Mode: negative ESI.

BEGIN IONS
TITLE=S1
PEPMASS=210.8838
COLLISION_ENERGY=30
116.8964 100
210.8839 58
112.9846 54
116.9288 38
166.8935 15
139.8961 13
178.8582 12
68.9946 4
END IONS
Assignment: Reads as inorganic or metal-containing ion. Estimated probability 0.80. Retention time: 92 s.

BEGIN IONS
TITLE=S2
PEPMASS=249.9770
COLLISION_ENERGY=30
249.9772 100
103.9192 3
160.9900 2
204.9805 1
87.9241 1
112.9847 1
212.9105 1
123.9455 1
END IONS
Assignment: Reads as inorganic or metal-containing ion. A better scan would help confirm this. Estimated probability 0.78. Retention time: 91 s.

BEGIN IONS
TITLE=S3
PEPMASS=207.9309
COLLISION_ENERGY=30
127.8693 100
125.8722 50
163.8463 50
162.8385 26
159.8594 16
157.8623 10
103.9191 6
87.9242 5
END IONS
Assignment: Reads as inorganic or metal-containing ion. Estimated probability 0.80. The spectrum may be mixed. Retention time: 91 s.

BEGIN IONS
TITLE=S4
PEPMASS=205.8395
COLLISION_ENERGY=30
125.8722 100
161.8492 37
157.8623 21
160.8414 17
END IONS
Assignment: Reads as inorganic or metal-containing ion. Estimated probability 0.80. Retention time: 94 s.

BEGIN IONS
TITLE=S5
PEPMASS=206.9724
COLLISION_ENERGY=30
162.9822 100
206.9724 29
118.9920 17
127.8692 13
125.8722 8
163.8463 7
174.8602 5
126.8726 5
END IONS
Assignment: Reads as inorganic or metal-containing ion. Estimated probability 0.80. Retention time: 94 s.

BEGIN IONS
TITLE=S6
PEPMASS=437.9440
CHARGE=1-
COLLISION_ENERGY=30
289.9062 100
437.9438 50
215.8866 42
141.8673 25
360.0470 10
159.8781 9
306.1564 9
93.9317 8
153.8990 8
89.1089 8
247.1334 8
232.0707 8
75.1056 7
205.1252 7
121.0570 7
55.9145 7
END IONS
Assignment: Reads as inorganic or metal-containing ion. Estimated probability 0.80. Retention time: 91 s.

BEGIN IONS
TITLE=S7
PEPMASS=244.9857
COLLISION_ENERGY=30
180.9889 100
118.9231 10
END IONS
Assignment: Candidate ion formulas, none certain: C10H10ClOS2- 0.08. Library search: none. Retention time: 93 s.

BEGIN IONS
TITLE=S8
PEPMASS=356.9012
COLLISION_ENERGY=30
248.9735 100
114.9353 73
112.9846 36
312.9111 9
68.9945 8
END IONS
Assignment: Reads as inorganic or metal-containing ion. Estimated probability 0.80. Retention time: 91 s.

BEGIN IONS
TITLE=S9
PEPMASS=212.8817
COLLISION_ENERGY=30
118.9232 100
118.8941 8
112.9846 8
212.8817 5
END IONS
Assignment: Reads as inorganic or metal-containing ion. Estimated probability 0.80. The spectrum may be mixed. Retention time: 93 s.

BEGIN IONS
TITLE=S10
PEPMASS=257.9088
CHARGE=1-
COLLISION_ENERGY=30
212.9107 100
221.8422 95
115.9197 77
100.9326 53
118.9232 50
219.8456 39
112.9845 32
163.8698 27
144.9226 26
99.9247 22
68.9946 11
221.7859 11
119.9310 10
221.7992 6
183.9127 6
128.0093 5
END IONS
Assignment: Reads as inorganic or metal-containing ion. Estimated probability 0.80. Retention time: 93 s.

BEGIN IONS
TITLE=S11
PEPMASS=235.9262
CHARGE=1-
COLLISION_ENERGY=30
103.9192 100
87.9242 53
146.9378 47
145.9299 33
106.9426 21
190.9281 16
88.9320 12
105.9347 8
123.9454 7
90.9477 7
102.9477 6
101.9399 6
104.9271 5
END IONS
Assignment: Reads as inorganic or metal-containing ion. Estimated probability 0.80. Retention time: 92 s.

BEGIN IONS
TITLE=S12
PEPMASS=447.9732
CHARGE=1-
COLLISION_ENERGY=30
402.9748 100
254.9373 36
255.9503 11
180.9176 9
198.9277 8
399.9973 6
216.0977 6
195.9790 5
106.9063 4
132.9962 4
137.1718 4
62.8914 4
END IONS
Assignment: Reads as inorganic or metal-containing ion. Estimated probability 0.80. Retention time: 91 s.

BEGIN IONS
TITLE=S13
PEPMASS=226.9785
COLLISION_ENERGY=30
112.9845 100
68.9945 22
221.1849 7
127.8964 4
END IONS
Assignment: Reads as inorganic or metal-containing ion. Estimated probability 0.80. Retention time: 92 s.

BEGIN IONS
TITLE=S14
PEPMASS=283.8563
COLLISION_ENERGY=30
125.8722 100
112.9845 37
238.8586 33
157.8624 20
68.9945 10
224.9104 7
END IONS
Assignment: Reads as inorganic or metal-containing ion. Estimated probability 0.80. Retention time: 92 s.

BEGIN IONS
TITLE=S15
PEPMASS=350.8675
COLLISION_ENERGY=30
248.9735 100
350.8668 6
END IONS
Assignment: Reads as inorganic or metal-containing ion. Estimated probability 0.65. Retention time: 93 s.

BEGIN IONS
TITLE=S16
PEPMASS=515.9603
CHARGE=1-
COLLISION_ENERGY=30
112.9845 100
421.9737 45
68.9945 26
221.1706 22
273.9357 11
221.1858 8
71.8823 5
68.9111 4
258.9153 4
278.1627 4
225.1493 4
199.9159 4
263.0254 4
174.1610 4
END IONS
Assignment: Reads as inorganic or metal-containing ion. Estimated probability 0.80. Retention time: 92 s.

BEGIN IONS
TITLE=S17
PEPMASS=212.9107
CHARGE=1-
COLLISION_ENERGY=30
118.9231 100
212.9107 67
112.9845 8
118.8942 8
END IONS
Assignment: Reads as inorganic or metal-containing ion. Estimated probability 0.80. Retention time: 92 s.

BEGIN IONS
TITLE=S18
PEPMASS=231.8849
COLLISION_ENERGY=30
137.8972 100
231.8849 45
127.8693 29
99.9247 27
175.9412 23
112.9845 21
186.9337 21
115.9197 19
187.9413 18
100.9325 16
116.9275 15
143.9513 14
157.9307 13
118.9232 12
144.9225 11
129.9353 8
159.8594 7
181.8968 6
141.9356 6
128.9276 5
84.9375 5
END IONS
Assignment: Reads as inorganic or metal-containing ion. Estimated probability 0.80. The spectrum may be mixed. Retention time: 94 s.

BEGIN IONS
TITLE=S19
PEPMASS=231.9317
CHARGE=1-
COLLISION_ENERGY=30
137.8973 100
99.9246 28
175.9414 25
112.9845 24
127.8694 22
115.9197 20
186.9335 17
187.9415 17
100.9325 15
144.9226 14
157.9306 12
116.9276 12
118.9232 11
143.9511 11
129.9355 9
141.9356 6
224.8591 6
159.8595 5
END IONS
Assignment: Reads as inorganic or metal-containing ion. Estimated probability 0.80. Retention time: 95 s.

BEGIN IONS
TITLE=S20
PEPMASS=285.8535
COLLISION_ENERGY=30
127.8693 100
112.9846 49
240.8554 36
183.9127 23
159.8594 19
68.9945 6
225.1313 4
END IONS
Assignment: Reads as inorganic or metal-containing ion. Estimated probability 0.80. Retention time: 90 s.

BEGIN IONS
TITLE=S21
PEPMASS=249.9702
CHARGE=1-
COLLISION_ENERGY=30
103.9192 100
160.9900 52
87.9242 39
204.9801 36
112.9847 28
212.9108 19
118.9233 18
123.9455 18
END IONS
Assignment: Reads as inorganic or metal-containing ion. Estimated probability 0.80. The spectrum may be mixed. Retention time: 92 s.

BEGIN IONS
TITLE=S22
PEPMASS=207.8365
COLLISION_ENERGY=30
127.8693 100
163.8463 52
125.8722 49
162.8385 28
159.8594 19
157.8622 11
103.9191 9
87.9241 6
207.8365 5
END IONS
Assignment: Reads as inorganic or metal-containing ion. Estimated probability 0.80. Retention time: 94 s.

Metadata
Instrument: Thermo Q Exactive HF-X Orbitrap
Preparation in this study: Plasma fractionated by FPLC (Superose 6); lipids extracted with MTBE/methanol/water with SPLASH internal standard; reversed-phase C30 LC-MS, Q Exactive HF-X, polarity switching, 200-1400 m/z.
Run type: pooled QC
Method: reversed phase C30, polarity switching
Sample metadata: material: Blood (plasma); sample source: Plasma VLDL Fraction; chromatography: Reversed phase; Thermo Accucore C30 (150 x 2.1 mm, 2.6 µm)
Project: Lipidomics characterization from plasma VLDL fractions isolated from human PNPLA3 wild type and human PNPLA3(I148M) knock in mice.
